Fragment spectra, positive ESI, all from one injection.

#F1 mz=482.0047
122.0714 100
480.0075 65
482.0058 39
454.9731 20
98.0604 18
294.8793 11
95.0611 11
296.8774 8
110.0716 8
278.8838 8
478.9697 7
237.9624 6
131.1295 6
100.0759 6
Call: Low-mass fragments fit 131.1295 C5H15N4+, 122.0714 C6H8N3+, 100.0759 C5H10NO+, 98.0604 C5H8NO+, 95.0611 C5H7N2+. No confident formula. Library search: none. Retention 6.7 min.

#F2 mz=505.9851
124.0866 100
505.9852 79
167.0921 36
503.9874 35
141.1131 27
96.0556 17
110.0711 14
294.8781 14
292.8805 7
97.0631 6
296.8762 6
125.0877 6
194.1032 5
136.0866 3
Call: Low-mass fragments fit 141.1131 C6H13N4+, 124.0866 C6H10N3+, 110.0711 C5H8N3+, 96.0556 C4H6N3+. No confident formula. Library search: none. Retention 6.8 min.

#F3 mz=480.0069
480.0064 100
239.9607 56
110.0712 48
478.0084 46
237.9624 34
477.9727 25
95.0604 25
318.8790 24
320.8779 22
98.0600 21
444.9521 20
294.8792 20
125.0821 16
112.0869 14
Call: Low-mass fragments fit 125.0821 C5H9N4+, 112.0869 C5H10N3+, 110.0712 C5H8N3+, 95.0604 C5H7N2+. Often a marker: 110.0712 (histidine immonium); isomers are possible. No confident formula. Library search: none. Retention 6.7 min.

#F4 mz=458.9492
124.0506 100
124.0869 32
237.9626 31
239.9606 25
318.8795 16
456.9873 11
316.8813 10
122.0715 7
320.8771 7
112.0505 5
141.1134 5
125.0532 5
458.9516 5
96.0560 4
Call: Low-mass fragments fit 141.1134 C6H13N4+, 124.0869 C6H10N3+, 124.0506 C5H6N3O+, 122.0715 C6H8N3+, 112.0505 C4H6N3O+. No confident formula. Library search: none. Retention 6.8 min.

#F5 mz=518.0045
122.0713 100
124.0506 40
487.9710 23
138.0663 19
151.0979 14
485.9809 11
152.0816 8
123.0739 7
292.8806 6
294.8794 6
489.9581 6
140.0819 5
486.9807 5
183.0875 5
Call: Tentative composition C17H22Br2N5O4+. Retention 6.8 min.
Peaks:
- 122.0713 C6H8N3+
- 124.0506 C5H6N3O+
- 138.0663 C6H8N3O+
- 140.0819 C6H10N3O+
- 151.0979 C7H11N4+
- 152.0816 C7H10N3O+
- 183.0875 C7H11N4O2+
- 292.8806 C8H7Br2O2+
- 485.9809 C16H18Br2N5O3+ loss of CH4O
- 487.9710 C16H18Br2N4O4+•

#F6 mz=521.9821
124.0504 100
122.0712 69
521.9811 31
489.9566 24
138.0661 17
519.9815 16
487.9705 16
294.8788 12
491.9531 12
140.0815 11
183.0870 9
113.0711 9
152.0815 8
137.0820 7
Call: Precursor loses CH4O to 489.9566. Low-mass fragments fit 152.0815 C7H10N3O+, 140.0815 C6H10N3O+, 138.0661 C6H8N3O+, 124.0504 C5H6N3O+, 122.0712 C6H8N3+, 113.0711 C5H9N2O+. No confident formula. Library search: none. Retention 6.8 min.

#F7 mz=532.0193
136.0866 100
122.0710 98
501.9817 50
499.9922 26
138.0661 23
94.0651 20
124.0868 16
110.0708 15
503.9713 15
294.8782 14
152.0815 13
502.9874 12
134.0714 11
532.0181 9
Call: Precursor loses CH4O to 499.9922. Low-mass fragments fit 152.0815 C7H10N3O+, 138.0661 C6H8N3O+, 136.0866 C7H10N3+, 134.0714 C7H8N3+, 124.0868 C6H10N3+, 122.0710 C6H8N3+, 110.0708 C5H8N3+, 94.0651 C6H8N+. Often a marker: 110.0708 (histidine immonium); isomers are possible. No confident formula. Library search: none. Retention 6.8 min.

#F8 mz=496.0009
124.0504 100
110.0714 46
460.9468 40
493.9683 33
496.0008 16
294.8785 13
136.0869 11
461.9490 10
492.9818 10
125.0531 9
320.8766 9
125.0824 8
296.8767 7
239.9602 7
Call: Low-mass fragments fit 136.0869 C7H10N3+, 125.0824 C5H9N4+, 124.0504 C5H6N3O+, 110.0714 C5H8N3+. Often a marker: 110.0714 (histidine immonium); isomers are possible. No confident formula. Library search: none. Retention 6.7 min.

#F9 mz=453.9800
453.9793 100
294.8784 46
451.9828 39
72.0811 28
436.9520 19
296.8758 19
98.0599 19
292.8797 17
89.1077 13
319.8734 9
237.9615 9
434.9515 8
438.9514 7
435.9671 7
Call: Likely inorganic or metal-containing ion. Retention 6.6 min.

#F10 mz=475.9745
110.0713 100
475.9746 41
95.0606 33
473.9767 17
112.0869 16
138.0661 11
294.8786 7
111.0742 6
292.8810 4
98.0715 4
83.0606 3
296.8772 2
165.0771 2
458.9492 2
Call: Tentative composition C15H18Br2N5O3+. The selected precursor is its M+2 isotope peak. Retention 6.6 min.

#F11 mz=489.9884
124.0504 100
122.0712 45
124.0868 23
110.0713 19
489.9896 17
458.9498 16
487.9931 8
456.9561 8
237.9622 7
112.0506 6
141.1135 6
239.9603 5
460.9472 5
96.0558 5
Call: Low-mass fragments fit 141.1135 C6H13N4+, 124.0868 C6H10N3+, 124.0504 C5H6N3O+, 122.0712 C6H8N3+, 112.0506 C4H6N3O+, 110.0713 C5H8N3+, 96.0558 C4H6N3+. Often a marker: 110.0713 (histidine immonium); isomers are possible. No confident formula. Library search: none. Retention 6.8 min.

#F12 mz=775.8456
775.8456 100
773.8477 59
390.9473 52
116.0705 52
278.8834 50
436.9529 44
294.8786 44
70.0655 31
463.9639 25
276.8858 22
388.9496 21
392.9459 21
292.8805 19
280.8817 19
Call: Low-mass fragments fit 116.0705 C5H10NO2+, 70.0655 C4H8N+. Often a marker: 70.0655 (proline immonium); isomers are possible. No confident formula. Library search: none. Retention 6.8 min.

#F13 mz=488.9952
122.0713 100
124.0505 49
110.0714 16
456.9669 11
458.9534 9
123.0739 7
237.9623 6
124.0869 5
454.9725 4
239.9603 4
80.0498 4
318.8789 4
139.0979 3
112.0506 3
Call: Low-mass fragments fit 124.0505 C5H6N3O+, 122.0713 C6H8N3+, 110.0714 C5H8N3+. Often a marker: 110.0714 (histidine immonium); isomers are possible. No confident formula. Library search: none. Retention 6.7 min.

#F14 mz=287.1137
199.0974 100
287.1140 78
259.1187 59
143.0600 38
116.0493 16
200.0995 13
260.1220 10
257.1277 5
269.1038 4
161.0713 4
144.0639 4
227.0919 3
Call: Precursor loses CO to 259.1187. Low-mass fragments fit 143.0600 C9H7N2+, 116.0493 C8H6N+. Formula candidates: C14H15N4O3+, score 0.17. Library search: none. Retention 6.8 min.

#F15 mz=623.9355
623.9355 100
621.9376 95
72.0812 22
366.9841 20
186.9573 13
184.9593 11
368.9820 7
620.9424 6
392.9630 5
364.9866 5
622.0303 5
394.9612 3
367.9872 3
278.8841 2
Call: Likely inorganic or metal-containing ion. Retention 6.6 min.

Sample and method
Species: Verongula (sponge)
This injection: material: frozen sponge tissue; extract: dichloromethane-methanol (1:1); method: C18 reversed phase, positive ESI, Bruker ImpactII Qq-TOF
Data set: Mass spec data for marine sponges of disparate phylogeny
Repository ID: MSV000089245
